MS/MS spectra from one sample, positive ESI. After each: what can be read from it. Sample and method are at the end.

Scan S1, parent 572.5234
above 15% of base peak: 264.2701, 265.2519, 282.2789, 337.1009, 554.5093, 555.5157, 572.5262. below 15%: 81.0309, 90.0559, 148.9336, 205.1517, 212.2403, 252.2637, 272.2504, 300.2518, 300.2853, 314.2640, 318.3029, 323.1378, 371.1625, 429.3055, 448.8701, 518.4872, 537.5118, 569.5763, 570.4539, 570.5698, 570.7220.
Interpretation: Tentatively the lipid Cer 34:0;O4 (C34H69NO5, [M+H]+). Elutes at 9.1 min.

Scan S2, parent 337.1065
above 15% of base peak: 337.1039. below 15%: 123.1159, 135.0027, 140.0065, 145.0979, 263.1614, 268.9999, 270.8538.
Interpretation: Tentative composition C18H18NaO5+. A better scan would help confirm this. Elutes at 9.1 min.

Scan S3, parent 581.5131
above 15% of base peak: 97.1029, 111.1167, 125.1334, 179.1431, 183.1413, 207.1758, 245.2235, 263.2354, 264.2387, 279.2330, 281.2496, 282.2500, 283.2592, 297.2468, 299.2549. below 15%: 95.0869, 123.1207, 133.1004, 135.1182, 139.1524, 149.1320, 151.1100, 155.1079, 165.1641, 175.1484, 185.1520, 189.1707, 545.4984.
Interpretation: Composition C36H69O5+; not identified further. A better scan would help confirm this. Elutes at 9.1 min.

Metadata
Sample origin: Homo sapiens
Mass spectrometer: impact
Study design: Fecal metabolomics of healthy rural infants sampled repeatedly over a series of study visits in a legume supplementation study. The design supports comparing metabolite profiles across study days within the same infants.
Sample metadata: material: feces; time: day 2; method: C18 reverse phase, ESI positive, Maxis Impact HD; extract: ethanol-water (9:1); clinical group: healthy
Data set: Malawi Legume Study
Accession: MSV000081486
